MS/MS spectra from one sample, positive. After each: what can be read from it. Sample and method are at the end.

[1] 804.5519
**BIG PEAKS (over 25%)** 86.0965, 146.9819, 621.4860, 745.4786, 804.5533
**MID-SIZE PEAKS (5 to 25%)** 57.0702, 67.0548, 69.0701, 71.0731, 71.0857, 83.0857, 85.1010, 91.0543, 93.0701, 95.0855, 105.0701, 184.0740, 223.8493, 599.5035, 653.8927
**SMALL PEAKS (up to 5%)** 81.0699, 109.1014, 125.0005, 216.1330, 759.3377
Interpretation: A weak lead: PC 36:4, C44H80NO8P, [M+Na]+. It comes off at 22.0 min.
Peak assignments: 57.0702 = C4H9+; 67.0548 = C5H7+; 69.0701 = C5H9+; 71.0857 = C5H11+; 81.0699 = C6H9+; 83.0857 = C6H11+; 85.1010 = C6H13+; 86.0965 = C5H12N+; 91.0543 = C7H7+; 93.0701 = C7H9+; 95.0855 = C7H11+; 105.0701 = C8H9+; 109.1014 = C8H13+; 146.9819 = C2H5NaO4P+; 599.5035 = C39H67O4+; 745.4786 = C41H71NaO8P+ (C3H9N lost); 804.5533 = precursor

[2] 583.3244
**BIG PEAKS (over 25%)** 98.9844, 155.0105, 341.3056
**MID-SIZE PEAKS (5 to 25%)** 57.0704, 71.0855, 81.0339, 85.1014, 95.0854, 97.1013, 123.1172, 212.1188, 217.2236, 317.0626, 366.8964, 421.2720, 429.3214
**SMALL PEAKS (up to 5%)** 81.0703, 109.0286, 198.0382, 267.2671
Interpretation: Probably LPI 18:0, C27H53O12P, as [M+H-H2O]+. It comes off at 23.0 min.
Peak assignments: 57.0704 = C4H9+; 71.0855 = C5H11+; 81.0339 = C5H5O+; 81.0703 = C6H9+; 85.1014 = C6H13+; 95.0854 = C7H11+; 97.1013 = C7H13+; 98.9844 = H4O4P+; 109.0286 = C6H5O2+; 123.1172 = C9H15+; 155.0105 = C3H8O5P+; 317.0626 = C9H18O10P+; 341.3056 = C21H41O3+; 421.2720 = C21H42O6P+; 429.3214 = C24H45O6+

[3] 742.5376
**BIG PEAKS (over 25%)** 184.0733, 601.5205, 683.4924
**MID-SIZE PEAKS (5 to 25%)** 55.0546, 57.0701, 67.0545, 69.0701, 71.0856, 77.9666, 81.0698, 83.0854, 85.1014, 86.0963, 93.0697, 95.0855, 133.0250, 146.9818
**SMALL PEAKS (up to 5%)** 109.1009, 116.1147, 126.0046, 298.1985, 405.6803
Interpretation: Best ion formula, uncertain: C41H77NO8P+. It comes off at 22.5 min.
Peak assignments: 55.0546 = C4H7+; 57.0701 = C4H9+; 67.0545 = C5H7+; 69.0701 = C5H9+; 71.0856 = C5H11+; 81.0698 = C6H9+; 83.0854 = C6H11+; 85.1014 = C6H13+; 86.0963 = C5H12N+; 93.0697 = C7H9+; 95.0855 = C7H11+; 109.1009 = C8H13+; 184.0733 = C5H15NO4P+; 601.5205 = C39H69O4+

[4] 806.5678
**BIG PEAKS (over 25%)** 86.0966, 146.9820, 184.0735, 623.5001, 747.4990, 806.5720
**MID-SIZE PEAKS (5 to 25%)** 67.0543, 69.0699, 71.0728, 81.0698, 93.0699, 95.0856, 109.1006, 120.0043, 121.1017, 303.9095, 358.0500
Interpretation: Best ion formula, uncertain: C44H82NNaO8P+. Class: Glycerophospholipids. A better scan would help confirm this. It comes off at 22.8 min.
Peak assignments: 67.0543 = C5H7+; 69.0699 = C5H9+; 81.0698 = C6H9+; 86.0966 = C5H12N+; 93.0699 = C7H9+; 95.0856 = C7H11+; 109.1006 = C8H13+; 121.1017 = C9H13+; 146.9820 = C2H5NaO4P+; 806.5720 = precursor

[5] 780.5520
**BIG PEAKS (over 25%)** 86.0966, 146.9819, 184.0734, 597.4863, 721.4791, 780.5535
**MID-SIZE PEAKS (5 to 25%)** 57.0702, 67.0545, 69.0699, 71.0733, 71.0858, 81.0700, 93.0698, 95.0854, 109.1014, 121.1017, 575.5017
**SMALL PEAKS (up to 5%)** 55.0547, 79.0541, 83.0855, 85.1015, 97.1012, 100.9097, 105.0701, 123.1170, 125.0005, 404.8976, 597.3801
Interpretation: Likely formula C42H80NO8P ([M+Na]+, ion C42H80NNaO8P+). It comes off at 21.8 min.
Peak assignments: 57.0702 = C4H9+; 67.0545 = C5H7+; 69.0699 = C5H9+; 71.0858 = C5H11+; 81.0700 = C6H9+; 83.0855 = C6H11+; 85.1015 = C6H13+; 86.0966 = C5H12N+; 93.0698 = C7H9+; 95.0854 = C7H11+; 97.1012 = C7H13+; 109.1014 = C8H13+; 121.1017 = C9H13+; 146.9819 = C2H5NaO4P+; 575.5017 = C35H68NaO4+; 721.4791 = C39H71NaO8P+ (C3H9N lost); 780.5535 = precursor

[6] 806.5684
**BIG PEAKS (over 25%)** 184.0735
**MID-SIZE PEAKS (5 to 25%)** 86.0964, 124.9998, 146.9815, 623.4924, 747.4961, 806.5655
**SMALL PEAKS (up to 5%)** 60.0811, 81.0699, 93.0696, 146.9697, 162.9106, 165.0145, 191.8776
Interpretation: Likely formula C46H80NO8P ([M+H]+, ion C46H81NO8P+). It comes off at 20.3 min.
Peak assignments: 86.0964 = C5H12N+; 124.9998 = C2H6O4P+; 184.0735 = C5H15NO4P+; 623.4924 = C40H65NO4+•; 747.4961 = C43H72O8P+ (C3H9N lost); 806.5655 = precursor

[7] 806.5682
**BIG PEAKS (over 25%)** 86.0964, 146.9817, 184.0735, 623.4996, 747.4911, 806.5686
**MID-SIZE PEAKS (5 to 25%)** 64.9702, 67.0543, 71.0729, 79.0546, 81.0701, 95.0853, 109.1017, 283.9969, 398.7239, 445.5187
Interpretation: Best ion formula, uncertain: C44H82NNaO8P+. It comes off at 23.3 min.
Peak assignments: 67.0543 = C5H7+; 79.0546 = C6H7+; 81.0701 = C6H9+; 86.0964 = C5H12N+; 95.0853 = C7H11+; 109.1017 = C8H13+; 146.9817 = C2H5NaO4P+; 806.5686 = precursor

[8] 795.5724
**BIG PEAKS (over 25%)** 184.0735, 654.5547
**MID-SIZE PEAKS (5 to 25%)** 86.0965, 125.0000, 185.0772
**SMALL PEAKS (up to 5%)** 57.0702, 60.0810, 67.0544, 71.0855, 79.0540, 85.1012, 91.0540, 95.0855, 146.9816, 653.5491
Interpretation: Composition C45H81NO8P+; not identified further. What was isolated is the M+1 isotope of that ion. It comes off at 23.9 min.

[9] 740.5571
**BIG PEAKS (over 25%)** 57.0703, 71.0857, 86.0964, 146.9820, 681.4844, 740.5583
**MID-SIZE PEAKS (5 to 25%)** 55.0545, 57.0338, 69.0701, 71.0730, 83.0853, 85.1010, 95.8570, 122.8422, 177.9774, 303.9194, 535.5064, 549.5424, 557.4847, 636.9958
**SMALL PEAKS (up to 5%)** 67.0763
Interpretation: Probably PC O-32:1, C40H80NO7P, as [M+Na]+. It comes off at 21.7 min.
Peak assignments: 55.0545 = C4H7+; 57.0338 = C3H5O+; 57.0703 = C4H9+; 69.0701 = C5H9+; 71.0857 = C5H11+; 83.0853 = C6H11+; 85.1010 = C6H13+; 86.0964 = C5H12N+; 146.9820 = C2H5NaO4P+; 535.5064 = C33H68NaO3+; 681.4844 = C37H71NaO7P+ (C3H9N lost); 740.5583 = precursor

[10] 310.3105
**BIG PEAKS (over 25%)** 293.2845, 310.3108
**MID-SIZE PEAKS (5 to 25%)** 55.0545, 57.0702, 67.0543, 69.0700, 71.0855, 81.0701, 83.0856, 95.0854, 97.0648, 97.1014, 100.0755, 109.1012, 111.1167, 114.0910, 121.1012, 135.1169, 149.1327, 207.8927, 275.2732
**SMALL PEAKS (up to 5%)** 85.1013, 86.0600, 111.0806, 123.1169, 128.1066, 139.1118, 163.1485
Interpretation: Likely formula C20H39NO ([M+H]+, ion C20H40NO+). It comes off at 20.7 min.
Peak assignments: 55.0545 = C4H7+; 57.0702 = C4H9+; 67.0543 = C5H7+; 69.0700 = C5H9+; 71.0855 = C5H11+; 81.0701 = C6H9+; 83.0856 = C6H11+; 85.1013 = C6H13+; 86.0600 = C4H8NO+; 95.0854 = C7H11+; 97.0648 = C6H9O+; 97.1014 = C7H13+; 100.0755 = C5H10NO+; 109.1012 = C8H13+; 111.0806 = C7H11O+; 111.1167 = C8H15+; 114.0910 = C6H12NO+; 121.1012 = C9H13+; 123.1169 = C9H15+; 128.1066 = C7H14NO+; 135.1169 = C10H15+; 139.1118 = C9H15O+; 149.1327 = C11H17+; 163.1485 = C12H19+; 275.2732 = C20H35+ (H2O + NH3 lost); 293.2845 = C20H37O+ (NH3 lost); 310.3108 = precursor

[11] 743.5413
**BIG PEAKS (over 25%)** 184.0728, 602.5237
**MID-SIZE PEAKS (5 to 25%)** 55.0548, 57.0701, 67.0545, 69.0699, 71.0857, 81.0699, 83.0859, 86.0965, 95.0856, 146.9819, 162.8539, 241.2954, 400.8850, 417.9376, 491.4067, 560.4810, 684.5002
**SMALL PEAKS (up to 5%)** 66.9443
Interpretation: Composition C41H77NO8P+; not identified further. What was isolated is the M+1 isotope of that ion. It comes off at 20.8 min.

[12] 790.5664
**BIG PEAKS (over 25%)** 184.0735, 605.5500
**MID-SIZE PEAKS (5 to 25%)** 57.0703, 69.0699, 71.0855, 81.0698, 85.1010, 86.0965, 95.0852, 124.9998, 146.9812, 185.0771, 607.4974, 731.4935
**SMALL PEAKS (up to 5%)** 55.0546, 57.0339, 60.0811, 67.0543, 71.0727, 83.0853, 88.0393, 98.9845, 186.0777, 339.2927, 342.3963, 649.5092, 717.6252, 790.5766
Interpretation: Low-mass fragments fit 95.0852 C7H11+, 86.0965 C5H12N+, 85.1010 C6H13+, 81.0698 C6H9+, 71.0855 C5H11+, 69.0699 C5H9+, 57.0703 C4H9+. No confident formula. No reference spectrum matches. It comes off at 22.5 min.

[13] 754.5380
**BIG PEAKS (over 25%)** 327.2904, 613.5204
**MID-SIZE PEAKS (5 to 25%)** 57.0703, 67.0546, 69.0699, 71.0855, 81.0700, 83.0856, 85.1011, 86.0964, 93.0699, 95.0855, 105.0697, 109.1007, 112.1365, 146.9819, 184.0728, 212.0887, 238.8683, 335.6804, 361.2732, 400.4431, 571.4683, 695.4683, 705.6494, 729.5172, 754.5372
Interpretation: Best ion formula, uncertain: C42H77NO8P+. Class: Glycerophospholipids. It comes off at 22.7 min.
Peak assignments: 57.0703 = C4H9+; 67.0546 = C5H7+; 69.0699 = C5H9+; 71.0855 = C5H11+; 81.0700 = C6H9+; 83.0856 = C6H11+; 85.1011 = C6H13+; 86.0964 = C5H12N+; 93.0699 = C7H9+; 95.0855 = C7H11+; 105.0697 = C8H9+; 109.1007 = C8H13+; 184.0728 = C5H15NO4P+; 327.2904 = C20H39O3+; 361.2732 = C23H37O3+; 613.5204 = C40H69O4+; 754.5372 = precursor

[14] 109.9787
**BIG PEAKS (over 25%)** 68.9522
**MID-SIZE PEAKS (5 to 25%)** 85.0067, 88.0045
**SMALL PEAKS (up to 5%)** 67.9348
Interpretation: Likely inorganic or metal-containing ion. It comes off at 24.5 min.

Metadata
Mass spectrometer: Q Exactive HF
Preparation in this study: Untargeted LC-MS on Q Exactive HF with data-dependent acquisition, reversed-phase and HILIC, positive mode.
Method: reversed-phase LC, positive mode, DDA
Run type: pooled QC
Title: Metabolomics Workbench ST001429 - GNPS MYC regulates ribosome biogenesis and mitochondrial gene expression programs through its interaction with Host Cell Factor-1
